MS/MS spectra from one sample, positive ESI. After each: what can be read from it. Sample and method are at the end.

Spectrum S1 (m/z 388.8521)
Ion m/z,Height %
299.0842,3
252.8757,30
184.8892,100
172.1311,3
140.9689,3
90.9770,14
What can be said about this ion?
Likely inorganic or metal-containing ion. Confidence 0.80. Elutes at 7.5 min.

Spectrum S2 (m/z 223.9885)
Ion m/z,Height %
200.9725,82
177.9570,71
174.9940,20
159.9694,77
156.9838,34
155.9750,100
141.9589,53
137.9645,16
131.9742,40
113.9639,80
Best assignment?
Likely inorganic or metal-containing ion. Confidence 0.80. Elutes at 7.6 min.

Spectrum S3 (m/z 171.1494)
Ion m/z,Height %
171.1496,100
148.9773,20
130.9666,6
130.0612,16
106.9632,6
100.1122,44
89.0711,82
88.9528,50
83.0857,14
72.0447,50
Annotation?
Likely formula C9H18N2O ([M+H]+, ion C9H19N2O+). Confidence 0.88. Elutes at 7.6 min.
Peak assignments: 72.0447 C3H6NO+ loss of C6H13N; 83.0857 C6H11+ loss of C3H8N2O; 89.0711 C3H9N2O+ loss of C6H10; 100.1122 C6H14N+ loss of C3H5NO; 171.1496 C9H19N2O+ (precursor)
Structure candidates for C9H18N2O [M+H]+, most likely first: 3-Cyclohexyl-1,1-dimethylurea, CN(C)C(=O)NC1CCCCC1 0.32; 1-Cyclohexyl-3-ethylurea, CCNC(=O)NC1CCCCC1 0.04; other 0.64

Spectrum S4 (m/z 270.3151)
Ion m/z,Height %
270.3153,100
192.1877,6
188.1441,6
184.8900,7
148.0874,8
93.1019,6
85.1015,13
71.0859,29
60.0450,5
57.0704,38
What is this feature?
Composition C18H40N+; not identified further. Class: Organonitrogen compounds. This scan alone may not settle the call. Confidence 0.94. Elutes at 7.6 min.
Peak assignments: 57.0704 C4H9+; 71.0859 C5H11+ loss of C13H29N; 85.1015 C6H13+ loss of C12H27N; 270.3153 C18H40N+ (precursor)

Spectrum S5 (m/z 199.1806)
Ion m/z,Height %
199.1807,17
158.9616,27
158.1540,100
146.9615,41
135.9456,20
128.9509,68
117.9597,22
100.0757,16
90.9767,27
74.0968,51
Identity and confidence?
Best ion formula, uncertain: C11H23N2O+. Much of the strong signal is not assigned to this ion. Elutes at 7.6 min.

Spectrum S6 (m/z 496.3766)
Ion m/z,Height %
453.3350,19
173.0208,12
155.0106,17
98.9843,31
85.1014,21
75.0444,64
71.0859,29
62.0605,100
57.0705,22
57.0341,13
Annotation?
Likely formula C25H54NO6P ([M+H]+, ion C25H55NO6P+). Class: Glycerophospholipids. Confidence 0.99. Elutes at 7.6 min.
Peak assignments: 57.0341 C3H5O+; 57.0705 C4H9+; 62.0605 C2H8NO+; 71.0859 C5H11+; 75.0444 C3H7O2+; 85.1014 C6H13+; 98.9843 H4O4P+; 155.0106 C3H8O5P+; 173.0208 C3H10O6P+; 453.3350 C23H50O6P+ loss of C2H5N

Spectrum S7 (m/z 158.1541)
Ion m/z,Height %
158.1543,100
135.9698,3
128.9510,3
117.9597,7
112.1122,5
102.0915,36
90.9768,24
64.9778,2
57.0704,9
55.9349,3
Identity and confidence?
Likely formula C9H19NO ([M+H]+, ion C9H20NO+). Confidence 0.89. Elutes at 7.6 min.
Peak assignments: 57.0704 C4H9+ loss of C5H11NO; 102.0915 C5H12NO+ loss of C4H8; 112.1122 C7H14N+ loss of C2H6O; 158.1543 C9H20NO+ (precursor)

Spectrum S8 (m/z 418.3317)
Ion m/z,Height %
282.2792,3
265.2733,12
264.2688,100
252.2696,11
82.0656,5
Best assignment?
[M+H]+ of C26H43NO3; probably CCCCCCCCCCCCCC=CC(O)C(CO)NC(=O)Cc1ccccc1 or a near isomer. Confidence 0.78. Elutes at 7.6 min.
Peak assignments: 82.0656 C5H8N+; 252.2696 C17H34N+ loss of C9H10O3; 264.2688 C18H34N+ loss of C8H10O3
Structure candidates for C26H43NO3 [M+H]+, most likely first: CCCCCCCCCCCCCC=CC(O)C(CO)NC(=O)Cc1ccccc1 0.78; other 0.22

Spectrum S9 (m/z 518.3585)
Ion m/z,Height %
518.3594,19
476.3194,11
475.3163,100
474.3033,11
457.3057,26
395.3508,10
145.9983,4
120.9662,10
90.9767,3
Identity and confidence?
Likely the lipid LPE O-20:0 (C25H54NO6P, [M+Na]+). Confidence 0.77. Elutes at 7.6 min.
Peak assignments: 145.9983 C2H6NNaO3P+; 395.3508 C23H48NaO3+ loss of C2H6NO3P; 457.3057 C23H47NaO5P+ loss of C2H7NO; 475.3163 C23H49NaO6P+ loss of C2H5N; 518.3594 C25H54NNaO6P+ (precursor)

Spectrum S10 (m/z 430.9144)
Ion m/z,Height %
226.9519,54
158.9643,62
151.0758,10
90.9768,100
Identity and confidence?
Probably not a sample metabolite as such: salt cluster ion, C6H6O12Na7+. Confidence 0.84. Elutes at 7.6 min.

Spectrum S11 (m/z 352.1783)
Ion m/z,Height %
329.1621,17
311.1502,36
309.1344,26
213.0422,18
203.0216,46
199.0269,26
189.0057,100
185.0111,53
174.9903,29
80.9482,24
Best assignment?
Likely metal adduct ion. Confidence 0.76. Elutes at 7.7 min.

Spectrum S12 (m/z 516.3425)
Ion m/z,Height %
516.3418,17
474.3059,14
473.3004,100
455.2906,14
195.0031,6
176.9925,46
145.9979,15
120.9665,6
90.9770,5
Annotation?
Likely the lipid LPE O-20:1 (C25H52NO6P, [M+Na]+). Confidence 0.73. Elutes at 7.7 min.
Peak assignments: 145.9979 C2H6NNaO3P+; 176.9925 C3H7NaO5P+; 195.0031 C3H9NaO6P+; 455.2906 C23H45NaO5P+ loss of C2H7NO; 473.3004 C23H47NaO6P+ loss of C2H5N; 516.3418 C25H52NNaO6P+ (precursor)

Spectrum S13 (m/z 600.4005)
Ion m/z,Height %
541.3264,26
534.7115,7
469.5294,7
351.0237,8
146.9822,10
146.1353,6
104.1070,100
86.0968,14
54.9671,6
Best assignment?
Likely formula C30H60NO7P ([M+Na]+, ion C30H60NNaO7P+). Class: Glycerophospholipids. Confidence 0.96. Elutes at 7.7 min.
Peak assignments: 86.0968 C5H12N+; 104.1070 C5H14NO+; 146.9822 C2H5NaO4P+; 541.3264 C27H51NaO7P+ loss of C3H9N

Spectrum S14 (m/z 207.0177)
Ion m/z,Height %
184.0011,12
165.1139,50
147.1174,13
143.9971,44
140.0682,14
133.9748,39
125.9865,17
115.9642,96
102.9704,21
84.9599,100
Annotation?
Likely inorganic or metal-containing ion. This scan alone may not settle the call. Confidence 0.78. Elutes at 7.7 min.

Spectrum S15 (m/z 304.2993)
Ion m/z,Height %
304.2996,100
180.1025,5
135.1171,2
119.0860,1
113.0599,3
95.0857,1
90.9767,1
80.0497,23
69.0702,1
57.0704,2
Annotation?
[M]+ of C21H38N; probably Cetylpyridinium, CCCCCCCCCCCCCCCC[n+]1ccccc1 or a near isomer. Class: Pyridines and derivatives. This scan alone may not settle the call. Confidence 0.85. Elutes at 7.7 min.
Peak assignments: 57.0704 C4H9+; 69.0702 C5H9+; 80.0497 C5H6N+; 95.0857 C7H11+; 119.0860 C9H11+ loss of C12H27N; 135.1171 C10H15+ loss of C11H23N; 304.2996 C21H38N+ (precursor)
Structure candidates for C21H38N [M]+, most likely first: Cetylpyridinium, CCCCCCCCCCCCCCCC[n+]1ccccc1 0.85; other 0.15

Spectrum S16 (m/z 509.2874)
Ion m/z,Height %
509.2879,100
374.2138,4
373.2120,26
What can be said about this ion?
Composition C29H42NaO6+; not identified further. This ion alone may not settle the call. Elutes at 7.7 min.

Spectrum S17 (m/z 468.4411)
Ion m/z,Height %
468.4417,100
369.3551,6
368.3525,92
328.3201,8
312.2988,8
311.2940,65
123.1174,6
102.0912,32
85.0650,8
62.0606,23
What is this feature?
[M+H]+ of C29H57NO3; probably CCCCCCCCCCCCCCCCCC(=O)OCCN1C(C)(C)CC(O)CC1(C)C or a near isomer. Class: Fatty Acyls. Confidence 0.71. Elutes at 7.7 min.
Peak assignments: 62.0606 C2H8NO+; 85.0650 C5H9O+; 102.0912 C5H12NO+; 123.1174 C9H15+; 311.2940 C20H39O2+ loss of C9H19NO; 328.3201 C20H42NO2+ loss of C9H16O; 368.3525 C23H46NO2+ loss of C6H12O; 468.4417 C29H58NO3+ (precursor)
Structure candidates for C29H57NO3 [M+H]+, most likely first: CCCCCCCCCCCCCCCCCC(=O)OCCN1C(C)(C)CC(O)CC1(C)C 0.71; other 0.29

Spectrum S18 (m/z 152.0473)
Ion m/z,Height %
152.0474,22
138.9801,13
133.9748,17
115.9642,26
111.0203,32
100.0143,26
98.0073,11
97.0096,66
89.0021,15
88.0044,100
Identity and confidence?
Best ion formula, uncertain: C6H11KNO+. This ion alone may not settle the call. Much of the strong signal is not assigned to this ion. Elutes at 7.8 min.

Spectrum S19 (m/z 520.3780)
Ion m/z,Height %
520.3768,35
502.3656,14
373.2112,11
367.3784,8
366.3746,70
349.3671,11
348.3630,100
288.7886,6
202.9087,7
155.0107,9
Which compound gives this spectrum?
Likely the lipid LPE O-22:2 (C27H54NO6P, [M+H]+). Confidence 0.86. Elutes at 7.8 min.
Peak assignments: 155.0107 C3H8O5P+; 348.3630 C24H46N+ loss of C3H9O6P; 366.3746 C24H48NO+ loss of C3H7O5P; 502.3656 C27H53NO5P+ loss of H2O; 520.3768 C27H55NO6P+ (precursor)

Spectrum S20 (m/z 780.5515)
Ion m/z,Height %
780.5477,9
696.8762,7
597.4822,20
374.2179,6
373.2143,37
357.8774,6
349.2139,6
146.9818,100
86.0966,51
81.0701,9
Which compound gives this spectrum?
Likely formula C42H80NO8P ([M+Na]+, ion C42H80NNaO8P+). Confidence 0.78. Elutes at 7.8 min.
Peak assignments: 81.0701 C6H9+; 86.0966 C5H12N+; 146.9818 C2H5NaO4P+; 780.5477 C42H80NNaO8P+ (precursor)

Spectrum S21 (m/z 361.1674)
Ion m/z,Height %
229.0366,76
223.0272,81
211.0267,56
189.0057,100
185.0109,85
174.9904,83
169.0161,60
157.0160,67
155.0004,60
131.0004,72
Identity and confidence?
Likely metal adduct ion. Confidence 0.87. Elutes at 7.8 min.

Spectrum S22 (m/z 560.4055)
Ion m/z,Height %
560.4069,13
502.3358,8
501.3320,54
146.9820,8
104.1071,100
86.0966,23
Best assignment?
Likely the lipid LPC O-20:0 (C28H60NO6P, [M+Na]+). Confidence 0.78. Elutes at 7.8 min.
Peak assignments: 86.0966 C5H12N+; 104.1071 C5H14NO+; 146.9820 C2H5NaO4P+; 501.3320 C25H51NaO6P+ loss of C3H9N; 560.4069 C28H60NNaO6P+ (precursor)

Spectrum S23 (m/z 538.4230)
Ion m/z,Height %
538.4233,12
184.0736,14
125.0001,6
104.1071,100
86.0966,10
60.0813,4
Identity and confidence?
Likely formula C28H60NO6P ([M+H]+, ion C28H61NO6P+). Class: Glycerophospholipids. Confidence 0.88. Elutes at 7.8 min.
Peak assignments: 60.0813 C3H10N+; 86.0966 C5H12N+; 104.1071 C5H14NO+; 125.0001 C2H6O4P+; 184.0736 C5H15NO4P+; 538.4233 C28H61NO6P+ (precursor)

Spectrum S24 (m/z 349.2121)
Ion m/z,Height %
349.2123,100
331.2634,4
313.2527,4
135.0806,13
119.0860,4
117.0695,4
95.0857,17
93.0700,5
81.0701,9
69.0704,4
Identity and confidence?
Best ion formula, uncertain: C19H29N2O4+. Confidence 0.74. Elutes at 7.8 min.
Peak assignments: 69.0704 C5H9+; 81.0701 C6H9+; 93.0700 C7H9+; 95.0857 C7H11+; 117.0695 C9H9+; 119.0860 C9H11+; 135.0806 C9H11O+; 349.2123 C19H29N2O4+ (precursor)

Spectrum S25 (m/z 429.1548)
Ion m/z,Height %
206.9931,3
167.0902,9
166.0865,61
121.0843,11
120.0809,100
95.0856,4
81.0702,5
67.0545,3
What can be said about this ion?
Low-mass fragments fit 120.0809 C8H10N+, 81.0702 C6H9+. Commonly read as 120.0809 (phenylalanine immonium), though other structures fit. Formula: undetermined. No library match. Elutes at 7.8 min.

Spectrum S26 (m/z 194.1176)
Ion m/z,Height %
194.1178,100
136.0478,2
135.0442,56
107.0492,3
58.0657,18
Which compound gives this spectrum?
Tentatively (4-carboxyphenyl)methyl-trimethylazanium, C[N+](C)(C)Cc1ccc(C(=O)O)cc1 (C11H16NO2, [M]+). Confidence 0.58. Elutes at 7.8 min.
Peak assignments: 58.0657 C3H8N+ loss of C8H8O2; 107.0492 C7H7O+ loss of C4H9NO; 135.0442 C8H7O2+ loss of C3H9N; 194.1178 C11H16NO2+ (precursor)
Structure candidates for C11H16NO2 [M]+, most likely first: (4-carboxyphenyl)methyl-trimethylazanium, C[N+](C)(C)Cc1ccc(C(=O)O)cc1 0.58; (3-carboxyphenyl)methyl-trimethylazanium, C[N+](C)(C)Cc1cccc(C(=O)O)c1 0.06; other 0.36

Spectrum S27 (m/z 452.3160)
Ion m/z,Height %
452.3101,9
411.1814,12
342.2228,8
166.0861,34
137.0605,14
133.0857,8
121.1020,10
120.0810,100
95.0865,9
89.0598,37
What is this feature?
A weak lead: FA 20:4 amide of phenylalanine, C29H41NO3, [M+H]+. Confidence 0.63. Elutes at 7.8 min.
Peak assignments: 95.0865 C7H11+; 120.0810 C8H10N+; 121.1020 C9H13+; 137.0605 C8H9O2+; 166.0861 C9H12NO2+

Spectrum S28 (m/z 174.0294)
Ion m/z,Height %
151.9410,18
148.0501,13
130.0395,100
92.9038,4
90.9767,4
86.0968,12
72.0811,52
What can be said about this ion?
Precursor loses CO2 to 130.0395. Low-mass fragments fit 130.0395 C7H4N3+. Formula: undetermined. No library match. Elutes at 7.8 min.

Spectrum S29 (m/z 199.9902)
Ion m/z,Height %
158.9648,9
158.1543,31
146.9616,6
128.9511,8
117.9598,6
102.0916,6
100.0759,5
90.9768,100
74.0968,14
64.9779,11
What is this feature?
Likely inorganic or metal-containing ion. Confidence 0.80. Elutes at 7.8 min.

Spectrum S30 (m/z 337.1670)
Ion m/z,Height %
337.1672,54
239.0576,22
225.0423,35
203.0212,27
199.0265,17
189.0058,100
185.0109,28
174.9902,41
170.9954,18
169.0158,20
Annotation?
Likely metal adduct ion. Confidence 0.88. Elutes at 7.9 min.
